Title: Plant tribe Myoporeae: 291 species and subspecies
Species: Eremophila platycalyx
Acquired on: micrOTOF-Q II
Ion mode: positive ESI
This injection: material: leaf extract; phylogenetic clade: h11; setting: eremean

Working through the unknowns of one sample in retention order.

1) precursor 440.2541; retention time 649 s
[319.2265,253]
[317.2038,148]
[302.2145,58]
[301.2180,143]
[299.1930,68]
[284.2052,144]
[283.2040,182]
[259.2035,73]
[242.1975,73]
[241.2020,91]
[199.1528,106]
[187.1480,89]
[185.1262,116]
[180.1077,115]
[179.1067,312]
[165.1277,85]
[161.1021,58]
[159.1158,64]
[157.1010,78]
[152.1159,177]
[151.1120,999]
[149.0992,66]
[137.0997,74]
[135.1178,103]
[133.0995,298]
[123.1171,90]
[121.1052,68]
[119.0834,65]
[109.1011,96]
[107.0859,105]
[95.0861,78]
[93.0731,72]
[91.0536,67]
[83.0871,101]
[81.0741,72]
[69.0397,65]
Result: Ion formula probably C25H34N3O4+. Confidence 0.61.
Structure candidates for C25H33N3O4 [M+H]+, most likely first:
  Cc1c(C#N)c(NC(=O)COC(=O)C23CC4CC(CC(O)(C4)C2)C3)n(C2CCCC2)c1C: 0.39
  not listed: 0.61

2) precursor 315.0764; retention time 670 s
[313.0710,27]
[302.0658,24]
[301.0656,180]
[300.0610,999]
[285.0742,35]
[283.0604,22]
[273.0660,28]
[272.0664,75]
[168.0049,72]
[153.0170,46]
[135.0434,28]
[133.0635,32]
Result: Likely metal adduct ion. Confidence 0.62.

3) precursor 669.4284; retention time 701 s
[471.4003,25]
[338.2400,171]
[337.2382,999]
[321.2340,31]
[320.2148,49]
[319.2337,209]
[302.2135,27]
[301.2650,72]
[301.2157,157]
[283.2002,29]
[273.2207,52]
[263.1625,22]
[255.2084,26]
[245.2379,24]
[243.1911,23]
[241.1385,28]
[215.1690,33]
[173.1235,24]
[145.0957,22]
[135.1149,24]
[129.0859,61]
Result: Ion formula probably C40H61O8+. A better scan would help confirm this. Confidence 0.80.

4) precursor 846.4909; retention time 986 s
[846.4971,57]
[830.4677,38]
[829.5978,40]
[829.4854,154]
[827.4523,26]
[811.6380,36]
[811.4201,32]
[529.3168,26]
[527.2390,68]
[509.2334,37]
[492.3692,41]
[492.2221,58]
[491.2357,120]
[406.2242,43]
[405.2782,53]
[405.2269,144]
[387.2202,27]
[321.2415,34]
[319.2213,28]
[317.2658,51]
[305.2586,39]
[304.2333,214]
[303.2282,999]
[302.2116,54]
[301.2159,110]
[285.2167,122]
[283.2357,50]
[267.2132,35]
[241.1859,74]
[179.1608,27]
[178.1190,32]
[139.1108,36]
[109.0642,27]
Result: Assigned ions: 527.2390 C26H40O9P+, 303.2282 C20H31O2+, 301.2159 C20H29O2+. Ion formula probably C46H73NO11P+. Confidence 0.53.

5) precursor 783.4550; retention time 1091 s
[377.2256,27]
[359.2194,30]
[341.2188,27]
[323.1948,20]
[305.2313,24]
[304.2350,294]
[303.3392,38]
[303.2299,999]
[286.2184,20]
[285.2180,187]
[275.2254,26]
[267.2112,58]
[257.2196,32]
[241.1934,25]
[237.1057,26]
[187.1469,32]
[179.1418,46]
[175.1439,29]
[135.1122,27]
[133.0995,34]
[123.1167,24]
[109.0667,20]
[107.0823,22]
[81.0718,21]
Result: Ion formula probably C41H67O14+. Confidence 0.80.

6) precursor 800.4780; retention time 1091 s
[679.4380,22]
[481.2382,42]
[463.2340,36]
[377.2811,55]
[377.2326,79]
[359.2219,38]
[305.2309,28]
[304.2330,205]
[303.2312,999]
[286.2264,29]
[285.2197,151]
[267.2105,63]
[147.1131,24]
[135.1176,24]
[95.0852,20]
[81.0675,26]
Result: Fragments: 377.2326 C22H33O5+, 303.2312 C20H31O2+, 285.2197 C20H29O+. Ion formula probably C41H70NO14+. Confidence 0.78.

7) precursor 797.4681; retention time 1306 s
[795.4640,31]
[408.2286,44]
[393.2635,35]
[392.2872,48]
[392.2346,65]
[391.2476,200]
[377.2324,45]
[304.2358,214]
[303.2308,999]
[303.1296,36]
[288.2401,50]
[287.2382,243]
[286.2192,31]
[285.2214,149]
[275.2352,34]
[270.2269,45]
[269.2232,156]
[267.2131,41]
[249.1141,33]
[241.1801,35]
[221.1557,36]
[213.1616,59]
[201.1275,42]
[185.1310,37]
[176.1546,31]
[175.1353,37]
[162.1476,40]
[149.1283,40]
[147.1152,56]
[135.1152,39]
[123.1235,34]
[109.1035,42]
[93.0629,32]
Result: Peaks explained: 391.2476 C23H35O5+, 303.2308 C20H31O2+, 287.2382 C20H31O+, 285.2214 C20H29O+, 269.2232 C20H29+, 213.1616 C16H21+. Ion formula probably C42H69O14+. Confidence 0.55.

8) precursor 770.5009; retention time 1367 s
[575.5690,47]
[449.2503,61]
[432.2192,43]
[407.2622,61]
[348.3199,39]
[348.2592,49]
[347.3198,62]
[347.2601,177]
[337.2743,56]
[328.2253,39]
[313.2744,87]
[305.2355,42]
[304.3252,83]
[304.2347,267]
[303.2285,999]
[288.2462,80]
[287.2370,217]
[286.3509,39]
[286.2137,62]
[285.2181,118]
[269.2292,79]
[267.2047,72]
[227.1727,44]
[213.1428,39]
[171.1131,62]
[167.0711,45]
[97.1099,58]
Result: Peaks explained: 337.2743 C21H37O3+, 313.2744 C19H37O3+, 303.2285 C20H31O2+, 287.2370 C20H31O+, 285.2181 C20H29O+, 269.2292 C20H29+. Ion formula probably C41H73NO10P+.

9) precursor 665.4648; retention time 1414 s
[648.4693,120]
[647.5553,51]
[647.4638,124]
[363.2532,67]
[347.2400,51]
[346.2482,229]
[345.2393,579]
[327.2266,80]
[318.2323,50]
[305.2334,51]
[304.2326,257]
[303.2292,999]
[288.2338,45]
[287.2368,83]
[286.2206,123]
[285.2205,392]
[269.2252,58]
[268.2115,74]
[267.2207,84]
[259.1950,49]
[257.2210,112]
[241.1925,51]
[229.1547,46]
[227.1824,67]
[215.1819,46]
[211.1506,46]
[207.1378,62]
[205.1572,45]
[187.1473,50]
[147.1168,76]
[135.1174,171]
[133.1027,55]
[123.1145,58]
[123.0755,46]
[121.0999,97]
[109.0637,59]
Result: Peaks explained: 345.2393 C22H33O3+, 303.2292 C20H31O2+, 285.2205 C20H29O+. Ion formula probably C38H65O9+. Confidence 0.55.

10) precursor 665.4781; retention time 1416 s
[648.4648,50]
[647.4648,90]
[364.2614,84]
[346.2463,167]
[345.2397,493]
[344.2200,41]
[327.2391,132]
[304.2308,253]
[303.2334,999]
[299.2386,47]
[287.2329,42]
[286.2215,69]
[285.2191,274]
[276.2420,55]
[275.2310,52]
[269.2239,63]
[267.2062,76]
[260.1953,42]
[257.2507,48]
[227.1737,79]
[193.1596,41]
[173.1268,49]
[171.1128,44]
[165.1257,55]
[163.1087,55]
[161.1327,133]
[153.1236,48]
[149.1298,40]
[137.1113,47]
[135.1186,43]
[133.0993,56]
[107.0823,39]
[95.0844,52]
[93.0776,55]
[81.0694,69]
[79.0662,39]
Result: Peaks explained: 345.2397 C22H33O3+, 303.2334 C20H31O2+, 285.2191 C20H29O+. Ion formula probably C42H65O6+. Confidence 0.55.
